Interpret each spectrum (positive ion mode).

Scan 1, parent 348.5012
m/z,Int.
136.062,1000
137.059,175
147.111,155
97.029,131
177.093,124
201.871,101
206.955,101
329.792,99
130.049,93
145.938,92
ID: Fragments with one fitting formula: 147.111 C6H15N2O2+, 97.029 C5H5O2+. Formula: undetermined. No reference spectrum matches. RT 0.6 min.

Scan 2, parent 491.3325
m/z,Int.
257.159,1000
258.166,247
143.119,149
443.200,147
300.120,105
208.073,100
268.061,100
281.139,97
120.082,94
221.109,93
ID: Formula: undetermined. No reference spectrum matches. RT 2.6 min.

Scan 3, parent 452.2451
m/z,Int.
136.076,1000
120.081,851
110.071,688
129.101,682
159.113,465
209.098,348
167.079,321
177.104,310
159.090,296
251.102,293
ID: Fragments with one fitting formula: 136.076 C8H10NO+, 120.081 C8H10N+. Often a marker: 136.076 (tyrosine immonium), 120.081 (phenylalanine immonium); isomers are possible. Formula: undetermined. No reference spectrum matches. RT 3.7 min.

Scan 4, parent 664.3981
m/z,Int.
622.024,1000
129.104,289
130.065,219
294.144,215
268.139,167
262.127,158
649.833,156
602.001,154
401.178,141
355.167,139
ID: Fragments with one fitting formula: 130.065 C9H8N+. Often a marker: 130.065 (indole methylene); isomers are possible. Formula: undetermined. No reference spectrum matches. RT 3.8 min.

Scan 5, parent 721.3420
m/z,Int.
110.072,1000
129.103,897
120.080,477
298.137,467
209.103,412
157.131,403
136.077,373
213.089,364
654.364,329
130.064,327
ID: Formula: undetermined. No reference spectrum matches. RT 7.0 min.

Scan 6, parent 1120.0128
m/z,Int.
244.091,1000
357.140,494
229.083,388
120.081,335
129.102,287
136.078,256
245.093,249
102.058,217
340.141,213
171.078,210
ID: Fragments with one fitting formula: 120.081 C8H10N+. Often a marker: 120.081 (phenylalanine immonium); isomers are possible. Formula: undetermined. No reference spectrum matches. RT 7.1 min.

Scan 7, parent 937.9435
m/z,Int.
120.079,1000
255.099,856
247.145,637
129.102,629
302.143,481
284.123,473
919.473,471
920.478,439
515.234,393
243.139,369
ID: Formula: undetermined. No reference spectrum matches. RT 8.0 min.

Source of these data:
Sample origin: Homo sapiens
Mass spectrometer: maXis
Sample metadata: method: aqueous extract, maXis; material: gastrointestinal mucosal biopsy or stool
Data set: Human dataset
Accession: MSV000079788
